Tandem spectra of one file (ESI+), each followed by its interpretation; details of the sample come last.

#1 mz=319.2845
81.071:76[C6H9+] 83.086:53[C6H11+] 85.102:180[C6H13+] 89.060:999 95.086:115[C7H11+] 97.066:46[C6H9O+] 97.102:24 99.045:55[C5H7O2+] 101.060:79[C5H9O2+] 107.071:61[C4H11O3+] 107.086:42[C8H11+] 109.065:25 109.102:88[C8H13+] 113.060:24 115.076:36 121.102:49[C9H13+] 123.081:219[C8H11O+] 123.117:41[C9H15+] 133.086:187 149.024:25 151.096:375[C6H15O4+] 160.087:25 161.133:30 165.090:31 255.210:35 273.224:31 283.239:31 301.216:36
What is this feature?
Likely Triethylene Glycol Monododecyl Ether, CCCCCCCCCCCCOCCOCCOCCO or a close isomer (C18H38O4, [M+H]+). tR 657 s.
Candidates for C18H38O4 [M+H]+, with the chance of each: Triethylene Glycol Monododecyl Ether, CCCCCCCCCCCCOCCOCCOCCO 0.77; none of these 0.23

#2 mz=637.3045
81.071:35 83.050:113[C5H7O+] 83.086:29 85.076:40 87.044:45[C4H7O2+] 87.092:34 89.060:64 95.086:51[C7H11+] 107.086:29 107.959:25 109.101:52[C8H13+] 121.102:39 123.042:47 123.081:37 123.117:39 133.086:52 147.117:138[C11H15+] 184.074:39 239.048:66[C11H12O4P+] 280.266:25 283.111:28 337.023:431 372.337:27 393.087:189[C15H23O8P2+] 469.118:139[C21H27O8P2+] 525.180:453 581.243:999[C29H43O8P2+] 637.302:396[C33H51O8P2+ (precursor)]
Which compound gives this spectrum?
[M+H]+ of C33H50O8P2; best candidate, uncertain: CC(C)(C)c1ccc(OP2(=O)OCC3(CO2)COP(=O)(Oc2ccc(C(C)(C)C)cc2C(C)(C)C)OC3)c(C(C)(C)C)c1. tR 663 s.
Candidates for C33H50O8P2 [M+H]+, with the chance of each: CC(C)(C)c1ccc(OP2(=O)OCC3(CO2)COP(=O)(Oc2ccc(C(C)(C)C)cc2C(C)(C)C)OC3)c(C(C)(C)C)c1 0.62; none of these 0.38

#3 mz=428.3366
81.070:488[C6H9+] 83.086:514[C6H11+] 93.070:140[C7H9+] 95.086:711[C7H11+] 97.065:131[C6H9O+] 97.102:548[C7H13+] 107.086:171[C8H11+] 109.102:514[C8H13+] 111.081:111[C7H11O+] 111.117:278[C8H15+] 121.065:114[C8H9O+] 121.102:277[C9H13+] 123.081:117[C8H11O+] 123.117:381[C9H15+] 133.101:177[C10H13+] 135.117:283[C10H15+] 137.132:153[C10H17+] 147.117:128[C11H15+] 149.132:189[C11H17+] 151.148:140[C11H19+] 171.138:161[C10H19O2+] 175.148:111[C13H19+] 271.154:131[C14H23O5+] 301.289:405 311.295:322[C20H39O2+] 319.299:999 336.326:726 354.336:161
Identity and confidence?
Composition C24H46NO5+; not identified further. tR 656 s.

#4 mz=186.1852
81.071:25[C6H9+] 85.065:13 85.077:7 86.061:9 97.076:9 99.092:9 103.956:8 110.072:49 116.107:424[C6H14NO+] 121.966:107 122.071:8 123.117:15 130.123:5 133.102:5 140.082:13 140.118:23 144.982:39 145.051:16 146.059:8 151.112:6 159.066:12 162.993:28 186.185:999[C11H24NO+ (precursor)]
Best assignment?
Ion formula probably C11H24NO+. The call may need more than this one scan. tR 664 s.
Candidates for C11H23NO [M+H]+, with the chance of each: 4-methyl-N-(2-methylbutyl)pentanamide, CCC(C)CNC(=O)CCC(C)C 0.13; CCC(C)CNC(=O)C(C)C(C)C (in silico) 0.05; none of these 0.82

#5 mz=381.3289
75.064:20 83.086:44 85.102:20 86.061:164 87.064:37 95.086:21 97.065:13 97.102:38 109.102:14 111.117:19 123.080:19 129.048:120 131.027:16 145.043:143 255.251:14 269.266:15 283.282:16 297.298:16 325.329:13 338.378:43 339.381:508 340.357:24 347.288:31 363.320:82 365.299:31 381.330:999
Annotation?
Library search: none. No confident formula. Neutral losses: H2O to 363.320. By mass alone: 97.102 C7H13+, 86.061 C4H8NO+, 83.086 C6H11+. tR 661 s.

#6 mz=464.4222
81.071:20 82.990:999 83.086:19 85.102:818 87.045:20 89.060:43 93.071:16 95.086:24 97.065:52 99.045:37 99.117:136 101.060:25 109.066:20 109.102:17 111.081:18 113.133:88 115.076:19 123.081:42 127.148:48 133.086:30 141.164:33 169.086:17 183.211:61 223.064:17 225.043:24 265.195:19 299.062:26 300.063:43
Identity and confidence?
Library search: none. No confident formula. By mass alone: 113.133 C8H17+, 99.117 C7H15+, 97.065 C6H9O+, 85.102 C6H13+. tR 658 s.

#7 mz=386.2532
81.070:17 87.045:392[C4H7O2+] 89.060:38 95.017:10 95.086:26 97.065:19 103.039:17 109.101:23 113.060:17 121.065:278[C8H9O+] 123.042:11 123.081:12 123.117:13 131.070:13 133.086:54[C6H13O3+] 136.042:25 163.075:88[C10H11O2+] 177.127:454[C12H17O+] 207.102:999[C12H15O3+] 219.138:25 263.164:189 313.165:189[C16H25O6+]
Identity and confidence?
[M+NH4]+ of C20H32O6; best candidate, uncertain: Cc1cc(CCC(=O)OCCOCCOCCO)cc(C(C)(C)C)c1O. Likely class: Benzene and substituted derivatives. tR 659 s.
Candidates for C20H32O6 [M+NH4]+, with the chance of each: Cc1cc(CCC(=O)OCCOCCOCCO)cc(C(C)(C)C)c1O 0.59; none of these 0.41

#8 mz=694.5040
81.070:31 83.086:31 87.045:69[C4H7O2+] 89.060:28 95.086:36 97.065:31 97.102:21 107.086:25 109.102:65[C8H13+] 121.101:32 123.117:26 125.133:62[C9H17+] 131.086:426[C10H11+] 133.101:23 135.117:234[C10H15+] 149.133:47[C11H17+] 163.148:75[C12H19+] 177.164:616[C13H21+] 184.073:21 189.164:254[C14H21+] 203.179:40 213.163:21 259.242:999[C19H31+] 269.226:29 285.185:349[C19H25O2+] 311.294:25 331.263:348 354.373:32
What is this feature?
Ion C43H68NO6+, likely [M+NH4]+ of C43H64O6; structure open. tR 658 s.

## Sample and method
MS platform: Q Exactive
Run type: blank
Method: Q Exactive, positive mode, top5 DDA
Dataset: Pseudonitzschia Cell Extracts 191228
Repository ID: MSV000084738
